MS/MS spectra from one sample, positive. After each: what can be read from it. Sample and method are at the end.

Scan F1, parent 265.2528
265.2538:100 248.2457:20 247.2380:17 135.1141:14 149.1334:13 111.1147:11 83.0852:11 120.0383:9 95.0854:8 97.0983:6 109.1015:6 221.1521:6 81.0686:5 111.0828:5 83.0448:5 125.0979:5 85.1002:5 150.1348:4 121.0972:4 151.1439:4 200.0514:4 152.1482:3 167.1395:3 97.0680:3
By mass alone: 109.1015 C8H13+, 95.0854 C7H11+, 85.1002 C6H13+, 83.0852 C6H11+. No confident formula. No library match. RT = 388 s

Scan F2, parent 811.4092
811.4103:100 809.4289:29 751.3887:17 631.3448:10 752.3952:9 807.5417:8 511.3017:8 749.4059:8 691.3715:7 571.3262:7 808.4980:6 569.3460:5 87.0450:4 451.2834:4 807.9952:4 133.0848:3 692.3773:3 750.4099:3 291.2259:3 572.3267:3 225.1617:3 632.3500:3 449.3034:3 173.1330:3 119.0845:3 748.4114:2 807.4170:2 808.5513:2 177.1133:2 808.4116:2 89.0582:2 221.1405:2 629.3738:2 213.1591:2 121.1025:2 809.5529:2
Tentative composition C41H63O16+. A better scan would help confirm this. (p = 0.82). RT = 388 s.
Peaks:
119.0845 C9H11+
225.1617 C17H21+
449.3034 C30H41O3+
451.2834 C29H39O4+
511.3017 C31H43O6+
569.3460 C34H49O7+
571.3262 C33H47O8+
629.3738 C29H57O14+ (loss of C12H6O2)
631.3448 C35H51O10+ (loss of C6H12O6)
749.4059 C40H61O13+ (loss of CH2O3)
751.3887 C39H59O14+ (loss of C2H4O2)
752.3952 C39H60O14+•
811.4103 C41H63O16+ (precursor)
Possible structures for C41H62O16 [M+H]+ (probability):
0.05 CCOCC1C2(C)CCC3C(C)(C(OC(C)=O)C(OC(C)=O)C4(C)C3(O)CC(C)C3OC34C(=O)OC)C2C(OC(C)=O)C(OC(C)=O)C1(COC)C(C)OC(C)=O
0.05 CCOCC1(C(C)OC(C)=O)C(OC(C)=O)C(OC(C)=O)C2C(C)(CCC3C2(C)C(OC(C)=O)C(OC(C)=O)C2(C)C3(O)CC(C)C3OC32C(=O)OC)C1COC
0.90 none of these

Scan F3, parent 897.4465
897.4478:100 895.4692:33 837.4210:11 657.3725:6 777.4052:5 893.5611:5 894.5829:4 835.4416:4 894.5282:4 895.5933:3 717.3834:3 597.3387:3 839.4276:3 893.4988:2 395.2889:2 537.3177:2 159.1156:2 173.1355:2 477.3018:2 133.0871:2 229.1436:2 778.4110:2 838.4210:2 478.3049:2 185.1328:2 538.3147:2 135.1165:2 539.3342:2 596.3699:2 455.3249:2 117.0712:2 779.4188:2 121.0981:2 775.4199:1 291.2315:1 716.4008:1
Tentative composition C43H70NaO18+. A better scan would help confirm this. RT = 392 s

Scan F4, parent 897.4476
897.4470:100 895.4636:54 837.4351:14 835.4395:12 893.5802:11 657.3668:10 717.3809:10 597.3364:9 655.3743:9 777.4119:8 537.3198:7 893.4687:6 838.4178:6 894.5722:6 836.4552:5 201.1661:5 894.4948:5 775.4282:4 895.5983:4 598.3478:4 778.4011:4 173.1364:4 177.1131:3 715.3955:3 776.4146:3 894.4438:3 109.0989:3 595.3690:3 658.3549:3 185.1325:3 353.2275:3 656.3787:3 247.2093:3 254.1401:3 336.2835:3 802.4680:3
Tentative composition C43H70NaO18+. A better scan would help confirm this. RT = 391 s

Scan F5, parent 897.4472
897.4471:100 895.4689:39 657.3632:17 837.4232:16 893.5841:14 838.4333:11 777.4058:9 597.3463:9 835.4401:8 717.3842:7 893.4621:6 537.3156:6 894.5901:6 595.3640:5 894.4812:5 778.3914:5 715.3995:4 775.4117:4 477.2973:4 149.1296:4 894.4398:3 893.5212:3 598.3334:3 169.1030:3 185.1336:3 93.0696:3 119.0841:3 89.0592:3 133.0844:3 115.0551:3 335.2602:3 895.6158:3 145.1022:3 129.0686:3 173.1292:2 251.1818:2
Tentative composition C43H70NaO18+. A better scan would help confirm this. (p = 0.79). RT = 391 s.
Peaks:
89.0592 C4H9O2+
93.0696 C7H9+
119.0841 C9H11+
129.0686 C10H9+
537.3156 C31H46NaO6+
775.4117 C38H63O16+ (loss of C5H7NaO2)
777.4058 C41H61O14+ (loss of C2H9NaO4)
835.4401 C42H68NaO15+ (loss of CH2O3)
897.4471 C43H70NaO18+ (precursor)

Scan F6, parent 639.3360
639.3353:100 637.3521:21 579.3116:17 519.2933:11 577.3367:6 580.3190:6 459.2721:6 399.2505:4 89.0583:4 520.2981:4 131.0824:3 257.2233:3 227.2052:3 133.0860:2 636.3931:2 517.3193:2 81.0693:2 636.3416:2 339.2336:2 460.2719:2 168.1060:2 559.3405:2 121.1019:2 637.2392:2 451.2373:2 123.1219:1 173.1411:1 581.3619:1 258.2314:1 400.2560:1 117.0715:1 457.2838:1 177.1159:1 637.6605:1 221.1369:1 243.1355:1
Tentative composition C31H52NaO12+. A better scan would help confirm this. (p = 0.82). RT = 391 s.
Peaks:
81.0693 C6H9+
221.1369 C10H21O5+
399.2505 C23H36NaO4+
459.2721 C25H40NaO6+ (loss of C6H12O6)
517.3193 C23H49O12+ (loss of C8H3Na)
579.3116 C29H48NaO10+ (loss of C2H4O2)
639.3353 C31H52NaO12+ (precursor)

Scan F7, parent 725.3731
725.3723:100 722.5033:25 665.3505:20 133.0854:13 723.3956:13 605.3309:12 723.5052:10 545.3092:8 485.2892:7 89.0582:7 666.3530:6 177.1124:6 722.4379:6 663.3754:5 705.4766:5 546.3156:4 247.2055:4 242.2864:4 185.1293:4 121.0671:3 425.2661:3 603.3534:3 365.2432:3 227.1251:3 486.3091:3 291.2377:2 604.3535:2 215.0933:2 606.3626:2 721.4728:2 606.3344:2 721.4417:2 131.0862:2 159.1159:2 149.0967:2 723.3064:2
Tentative composition C35H58NaO14+. A better scan would help confirm this. RT = 386 s

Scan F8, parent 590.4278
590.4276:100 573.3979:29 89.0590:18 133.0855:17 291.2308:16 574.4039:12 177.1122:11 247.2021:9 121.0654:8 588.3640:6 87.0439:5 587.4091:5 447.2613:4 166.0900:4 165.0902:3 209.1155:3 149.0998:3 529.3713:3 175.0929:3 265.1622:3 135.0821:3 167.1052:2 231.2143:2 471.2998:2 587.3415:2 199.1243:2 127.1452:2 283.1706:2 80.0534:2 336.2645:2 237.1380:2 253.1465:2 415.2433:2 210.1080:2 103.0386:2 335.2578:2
Tentatively CCCCCCCCCc1ccc(OCCOCCOCCOCCOCCOCCOCCOCCO)cc1 or a related isomer (C31H56O9, [M+NH4]+). (p = 0.50). RT = 384 s.
Peaks:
87.0439 C4H7O2+
103.0386 C4H7O3+
165.0902 C10H13O2+
167.1052 C10H15O2+
209.1155 C12H17O3+
265.1622 C12H25O6+
291.2308 C19H31O2+
529.3713 C29H53O8+ (loss of C2H7NO)
573.3979 C31H57O9+ (loss of NH3)
590.4276 C31H60NO9+ (precursor)
Possible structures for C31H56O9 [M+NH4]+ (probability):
0.19 CCCCCCC(C)(C)c1ccc(OCCOCCOCCOCCOCCOCCOCCOCCO)cc1
0.18 CCCCCCCCCc1ccc(OCCOCCOCCOCCOCCOCCOCCOCCO)cc1
0.63 none of these

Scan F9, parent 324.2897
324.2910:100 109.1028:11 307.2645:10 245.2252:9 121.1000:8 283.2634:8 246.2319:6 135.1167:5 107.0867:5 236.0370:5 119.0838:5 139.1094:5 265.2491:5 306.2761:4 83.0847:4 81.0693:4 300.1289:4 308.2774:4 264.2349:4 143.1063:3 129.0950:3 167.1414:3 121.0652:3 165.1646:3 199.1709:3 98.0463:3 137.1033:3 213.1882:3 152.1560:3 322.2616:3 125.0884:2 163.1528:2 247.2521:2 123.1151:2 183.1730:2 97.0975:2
By mass alone: 143.1063 C8H15O2+, 135.1167 C10H15+, 121.1000 C9H13+, 121.0652 C8H9O+, 83.0847 C6H11+, 81.0693 C6H9+. No confident formula. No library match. RT = 389 s

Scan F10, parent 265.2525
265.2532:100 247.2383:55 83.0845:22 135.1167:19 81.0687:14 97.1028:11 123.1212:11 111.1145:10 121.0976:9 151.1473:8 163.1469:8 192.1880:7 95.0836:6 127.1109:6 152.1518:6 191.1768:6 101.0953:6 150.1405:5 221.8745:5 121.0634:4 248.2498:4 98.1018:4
Ion formula C18H33O+; adduct and structure open. RT = 387 s

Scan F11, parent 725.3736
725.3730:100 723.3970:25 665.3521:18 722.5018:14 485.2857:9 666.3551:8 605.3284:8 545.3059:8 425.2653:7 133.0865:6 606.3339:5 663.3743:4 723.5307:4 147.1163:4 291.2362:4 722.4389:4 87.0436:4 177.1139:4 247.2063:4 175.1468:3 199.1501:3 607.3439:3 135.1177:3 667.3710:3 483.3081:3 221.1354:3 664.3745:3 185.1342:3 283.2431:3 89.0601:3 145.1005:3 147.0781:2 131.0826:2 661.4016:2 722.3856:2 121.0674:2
Tentative composition C35H58NaO14+. A better scan would help confirm this. (p = 0.83). RT = 386 s.
Peaks:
87.0436 C4H7O2+
89.0601 C4H9O2+
145.1005 C11H13+
147.0781 C8H12NaO+
147.1163 C11H15+
175.1468 C13H19+
425.2653 C25H38NaO4+
483.3081 C28H44NaO5+
485.2857 C27H42NaO6+
545.3059 C29H46NaO8+ (loss of C6H12O6)
664.3745 C34H57NaO11+•
725.3730 C35H58NaO14+ (precursor)

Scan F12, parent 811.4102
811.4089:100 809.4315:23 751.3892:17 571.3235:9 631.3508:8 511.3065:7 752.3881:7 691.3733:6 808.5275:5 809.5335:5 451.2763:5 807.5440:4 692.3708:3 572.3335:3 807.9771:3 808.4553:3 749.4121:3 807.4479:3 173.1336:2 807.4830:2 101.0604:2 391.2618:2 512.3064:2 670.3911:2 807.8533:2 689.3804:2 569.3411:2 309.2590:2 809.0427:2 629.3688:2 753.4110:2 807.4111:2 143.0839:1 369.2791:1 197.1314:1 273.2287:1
Tentative composition C41H63O16+. A better scan would help confirm this. RT = 390 s

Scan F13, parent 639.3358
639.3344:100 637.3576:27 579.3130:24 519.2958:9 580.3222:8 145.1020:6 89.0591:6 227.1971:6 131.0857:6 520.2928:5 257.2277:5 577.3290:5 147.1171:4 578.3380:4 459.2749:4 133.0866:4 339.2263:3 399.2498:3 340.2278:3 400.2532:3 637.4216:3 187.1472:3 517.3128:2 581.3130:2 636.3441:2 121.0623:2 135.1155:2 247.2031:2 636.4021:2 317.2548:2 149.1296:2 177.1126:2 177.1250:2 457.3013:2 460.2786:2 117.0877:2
Tentative composition C31H52NaO12+. A better scan would help confirm this. (p = 0.78). RT = 390 s.
Peaks:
89.0591 C4H9O2+
121.0623 C6H10NaO+
131.0857 C10H11+
135.1155 C10H15+
147.1171 C11H15+
187.1472 C14H19+
339.2263 C21H32NaO2+
399.2498 C23H36NaO4+
457.3013 C21H45O10+ (loss of C10H7NaO2)
519.2958 C29H43O8+ (loss of C2H9NaO4)
577.3290 C30H50NaO9+ (loss of CH2O3)
578.3380 C30H51NaO9+•
639.3344 C31H52NaO12+ (precursor)

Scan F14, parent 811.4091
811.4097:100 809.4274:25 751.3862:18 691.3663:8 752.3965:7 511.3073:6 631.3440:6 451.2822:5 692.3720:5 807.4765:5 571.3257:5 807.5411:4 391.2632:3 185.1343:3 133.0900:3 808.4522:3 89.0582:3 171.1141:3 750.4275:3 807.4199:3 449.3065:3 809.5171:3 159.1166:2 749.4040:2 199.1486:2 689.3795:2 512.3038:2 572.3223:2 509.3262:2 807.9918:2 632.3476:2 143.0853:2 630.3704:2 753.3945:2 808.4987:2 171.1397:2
Tentative composition C41H63O16+. A better scan would help confirm this. (p = 0.82). RT = 389 s.
Peaks:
143.0853 C11H11+
159.1166 C12H15+
391.2632 C27H35O2+
449.3065 C23H45O8+
451.2822 C29H39O4+
509.3262 C32H45O5+
511.3073 C24H47O11+
571.3257 C33H47O8+
631.3440 C35H51O10+ (loss of C6H12O6)
691.3663 C37H55O12+ (loss of C4H8O4)
692.3720 C37H56O12+•
749.4040 C40H61O13+ (loss of CH2O3)
751.3862 C39H59O14+ (loss of C2H4O2)
752.3965 C39H60O14+•
811.4097 C41H63O16+ (precursor)
Possible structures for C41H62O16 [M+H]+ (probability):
0.05 CCOCC1C2(C)CCC3C(C)(C(OC(C)=O)C(OC(C)=O)C4(C)C3(O)CC(C)C3OC34C(=O)OC)C2C(OC(C)=O)C(OC(C)=O)C1(COC)C(C)OC(C)=O
0.05 CCOCC1(C(C)OC(C)=O)C(OC(C)=O)C(OC(C)=O)C2C(C)(CCC3C2(C)C(OC(C)=O)C(OC(C)=O)C2(C)C3(O)CC(C)C3OC32C(=O)OC)C1COC
0.90 none of these

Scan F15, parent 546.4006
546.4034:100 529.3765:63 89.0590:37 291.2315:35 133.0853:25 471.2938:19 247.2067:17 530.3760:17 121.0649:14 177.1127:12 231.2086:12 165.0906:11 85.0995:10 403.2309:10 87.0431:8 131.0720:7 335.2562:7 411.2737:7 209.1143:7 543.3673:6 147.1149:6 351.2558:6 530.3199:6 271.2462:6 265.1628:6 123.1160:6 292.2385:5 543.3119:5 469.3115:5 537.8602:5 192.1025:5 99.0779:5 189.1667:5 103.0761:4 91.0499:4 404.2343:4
By mass alone: 123.1160 C9H15+, 121.0649 C8H9O+, 89.0590 C4H9O2+, 87.0431 C4H7O2+. Commonly read as 89.0590 (polyethylene glycol unit), though other structures fit. No confident formula. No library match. RT = 385 s

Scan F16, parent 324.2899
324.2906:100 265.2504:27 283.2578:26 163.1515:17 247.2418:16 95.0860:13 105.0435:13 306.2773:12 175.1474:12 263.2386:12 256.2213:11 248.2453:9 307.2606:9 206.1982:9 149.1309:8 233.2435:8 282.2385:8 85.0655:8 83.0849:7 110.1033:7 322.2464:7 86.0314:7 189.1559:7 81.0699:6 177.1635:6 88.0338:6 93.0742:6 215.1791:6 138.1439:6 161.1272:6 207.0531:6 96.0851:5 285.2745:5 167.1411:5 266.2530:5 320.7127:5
Ion formula C20H38NO2+; adduct and structure open. RT = 390 s

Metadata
Source: Homo sapiens
Acquired on: maXis impact HD
Material: stool (fecal swab)
Method: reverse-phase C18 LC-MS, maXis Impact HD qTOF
Extract: 90% ethanol-water
Data set: American Gut Phase 1 - Metabolomics
MassIVE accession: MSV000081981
